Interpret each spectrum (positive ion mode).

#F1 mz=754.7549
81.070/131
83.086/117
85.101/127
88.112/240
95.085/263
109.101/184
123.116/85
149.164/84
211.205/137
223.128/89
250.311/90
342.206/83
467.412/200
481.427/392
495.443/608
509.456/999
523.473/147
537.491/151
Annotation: Ion formula probably C48H98NO4+. The selected precursor is its M+2 isotope peak. The spectrum may be mixed. Elutes at 20.6 min. Collision energy 30.

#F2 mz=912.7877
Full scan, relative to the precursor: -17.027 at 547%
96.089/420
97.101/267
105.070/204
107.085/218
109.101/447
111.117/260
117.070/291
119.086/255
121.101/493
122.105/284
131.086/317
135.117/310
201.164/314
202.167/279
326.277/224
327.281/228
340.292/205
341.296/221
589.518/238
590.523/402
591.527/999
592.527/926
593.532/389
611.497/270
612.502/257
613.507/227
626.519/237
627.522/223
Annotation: By mass alone: 135.117 C10H15+, 131.086 C10H11+, 121.101 C9H13+, 119.086 C9H11+, 117.070 C9H9+, 111.117 C8H15+, 109.101 C8H13+, 107.085 C8H11+, 105.070 C8H9+, 97.101 C7H13+. Elutes at 20.6 min. Collision energy 30.

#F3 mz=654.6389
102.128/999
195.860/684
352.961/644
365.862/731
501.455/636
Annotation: Ion formula probably C41H84NO4+. Much of the strong signal is not assigned to this ion. Elutes at 20.6 min. Collision energy 30.

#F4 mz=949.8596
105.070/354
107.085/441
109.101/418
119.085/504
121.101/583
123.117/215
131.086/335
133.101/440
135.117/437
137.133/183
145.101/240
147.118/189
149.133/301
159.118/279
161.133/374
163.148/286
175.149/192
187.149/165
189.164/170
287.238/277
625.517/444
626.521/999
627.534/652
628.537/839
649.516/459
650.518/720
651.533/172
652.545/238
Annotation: By mass alone: 163.148 C12H19+, 161.133 C12H17+, 149.133 C11H17+, 145.101 C11H13+, 137.133 C10H17+, 135.117 C10H15+, 133.101 C10H13+, 131.086 C10H11+, 121.101 C9H13+, 119.085 C9H11+, 109.101 C8H13+, 107.085 C8H11+, 105.070 C8H9+. Elutes at 20.6 min. Collision energy 30.

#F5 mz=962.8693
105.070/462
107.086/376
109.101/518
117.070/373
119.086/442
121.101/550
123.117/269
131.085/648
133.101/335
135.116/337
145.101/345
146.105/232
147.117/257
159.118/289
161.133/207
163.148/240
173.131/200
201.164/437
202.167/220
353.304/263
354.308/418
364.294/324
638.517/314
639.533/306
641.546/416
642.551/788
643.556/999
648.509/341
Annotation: By mass alone: 163.148 C12H19+, 135.116 C10H15+, 133.101 C10H13+, 131.085 C10H11+, 121.101 C9H13+, 117.070 C9H9+, 107.086 C8H11+, 105.070 C8H9+. The spectrum may be mixed. Elutes at 20.7 min. Collision energy 30.

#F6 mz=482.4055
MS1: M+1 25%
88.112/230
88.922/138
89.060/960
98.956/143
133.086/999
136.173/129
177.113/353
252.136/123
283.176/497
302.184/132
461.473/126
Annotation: The ion is C25H56NO7+. This scan alone may not settle the call. Estimated probability 0.98. Elutes at 20.7 min. Collision energy 30.

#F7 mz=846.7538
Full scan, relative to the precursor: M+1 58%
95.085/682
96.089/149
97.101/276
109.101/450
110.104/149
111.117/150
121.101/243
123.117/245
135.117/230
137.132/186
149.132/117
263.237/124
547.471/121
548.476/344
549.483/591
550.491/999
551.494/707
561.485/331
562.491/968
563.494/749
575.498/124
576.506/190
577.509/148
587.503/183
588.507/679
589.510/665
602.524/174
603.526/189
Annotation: The ion is C53H100NO6+. Elutes at 20.7 min. Collision energy 30.

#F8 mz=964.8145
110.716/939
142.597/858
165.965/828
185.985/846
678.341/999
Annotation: Ion formula probably C62H108NO6+. The selected precursor is its M+2 isotope peak. Elutes at 20.8 min. Collision energy 30.

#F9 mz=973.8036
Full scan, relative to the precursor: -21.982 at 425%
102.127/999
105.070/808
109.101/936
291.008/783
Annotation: Ion formula probably C63H106NO6+. Likely class: Glycerolipids. The selected precursor is its M+1 isotope peak. Estimated probability 0.87. Elutes at 20.8 min. Collision energy 30.

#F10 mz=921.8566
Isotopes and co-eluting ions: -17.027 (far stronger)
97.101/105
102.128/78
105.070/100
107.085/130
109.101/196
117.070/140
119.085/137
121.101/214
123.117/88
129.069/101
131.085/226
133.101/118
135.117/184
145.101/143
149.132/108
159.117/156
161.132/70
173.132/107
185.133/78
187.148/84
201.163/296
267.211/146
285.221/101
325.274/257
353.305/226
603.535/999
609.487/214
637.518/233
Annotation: Ion formula probably C57H113N2O6+. This ion alone may not settle the call. Estimated probability 0.55. Elutes at 20.8 min. Collision energy 30.
Peak formulas, by exact mass: 353.305 = C22H41O3+ | 325.274 = C20H37O3+ | 285.221 = C20H29O+ | 267.211 = C20H27+ | 201.163 = C15H21+ | 187.148 = C14H19+ | 185.133 = C14H17+ | 173.132 = C13H17+ | 161.132 = C12H17+ | 159.117 = C12H15+ | 149.132 = C11H17+ | 145.101 = C11H13+ | 135.117 = C10H15+ | 133.101 = C10H13+ | 131.085 = C10H11+ | 129.069 = C10H9+ | 123.117 = C9H15+ | 121.101 = C9H13+ | 119.085 = C9H11+ | 117.070 = C9H9+ | 109.101 = C8H13+ | 107.085 = C8H11+ | 105.070 = C8H9+ | 102.128 = C6H16N+ | 97.101 = C7H13+

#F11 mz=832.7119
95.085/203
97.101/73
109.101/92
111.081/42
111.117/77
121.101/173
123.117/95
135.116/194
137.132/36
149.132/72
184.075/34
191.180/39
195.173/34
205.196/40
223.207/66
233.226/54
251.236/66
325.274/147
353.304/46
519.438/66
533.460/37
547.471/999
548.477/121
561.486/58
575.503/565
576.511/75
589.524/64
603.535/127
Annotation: By mass alone: 149.132 C11H17+, 135.116 C10H15+, 123.117 C9H15+, 121.101 C9H13+, 111.117 C8H15+, 109.101 C8H13+, 97.101 C7H13+, 95.085 C7H11+. Elutes at 20.8 min. Collision energy 30.

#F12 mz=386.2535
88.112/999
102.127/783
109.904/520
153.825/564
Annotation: Ion formula probably C20H36NO6+. Estimated probability 0.89. Elutes at 20.8 min. Collision energy 30.
Peak formulas, by exact mass: 102.127 = C6H16N+ | 88.112 = C5H14N+

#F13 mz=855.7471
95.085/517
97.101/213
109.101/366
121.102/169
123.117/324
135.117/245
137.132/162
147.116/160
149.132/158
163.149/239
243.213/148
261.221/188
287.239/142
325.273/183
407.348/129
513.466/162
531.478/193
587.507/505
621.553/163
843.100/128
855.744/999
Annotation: By mass alone: 149.132 C11H17+, 147.116 C11H15+, 137.132 C10H17+, 135.117 C10H15+, 123.117 C9H15+, 109.101 C8H13+, 97.101 C7H13+, 95.085 C7H11+. Elutes at 20.9 min. Collision energy 30.

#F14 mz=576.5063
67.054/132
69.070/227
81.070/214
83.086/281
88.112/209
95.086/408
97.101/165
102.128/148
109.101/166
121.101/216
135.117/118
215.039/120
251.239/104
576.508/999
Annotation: Ion formula probably C37H67O4+. Elutes at 20.9 min. Collision energy 30.

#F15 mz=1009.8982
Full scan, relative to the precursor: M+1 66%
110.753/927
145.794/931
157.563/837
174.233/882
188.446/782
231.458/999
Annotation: Ion formula probably C65H118NO6+. The selected precursor is its M+1 isotope peak. Elutes at 20.9 min. Collision energy 30.

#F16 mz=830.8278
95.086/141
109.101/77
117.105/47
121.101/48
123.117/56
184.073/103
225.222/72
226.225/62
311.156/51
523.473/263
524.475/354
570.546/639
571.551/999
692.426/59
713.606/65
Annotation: By mass alone: 123.117 C9H15+, 109.101 C8H13+, 95.086 C7H11+. Elutes at 21.0 min. Collision energy 30.

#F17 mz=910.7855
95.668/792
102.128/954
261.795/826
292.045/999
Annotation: The ion is C56H105NNaO6+. This ion alone may not settle the call. Much of the strong signal is not assigned to this ion. Elutes at 21.0 min. Collision energy 30.

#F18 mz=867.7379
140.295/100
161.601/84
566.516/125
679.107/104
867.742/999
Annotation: Ion formula probably C54H100NaO6+. This scan alone may not settle the call. The spectrum may be mixed. Elutes at 21.0 min. Collision energy 30.

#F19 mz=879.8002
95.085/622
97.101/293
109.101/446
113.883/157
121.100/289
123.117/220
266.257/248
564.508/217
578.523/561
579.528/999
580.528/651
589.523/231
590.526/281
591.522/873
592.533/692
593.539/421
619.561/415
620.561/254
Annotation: By mass alone: 123.117 C9H15+, 109.101 C8H13+, 97.101 C7H13+, 95.085 C7H11+. Elutes at 21.1 min. Collision energy 30.

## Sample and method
Source: Caenorhabditis elegans
Instrument: Thermo Orbitrap ID-X Tribrid
Sample: material: whole worms (day 1 adults); time: day 1 adult; method: positive mode lipidomics, C18; medium: NGM plates with OP50, 51 mM NaCl; genotype: wild type; sample source: C.Elegans tissue
Study: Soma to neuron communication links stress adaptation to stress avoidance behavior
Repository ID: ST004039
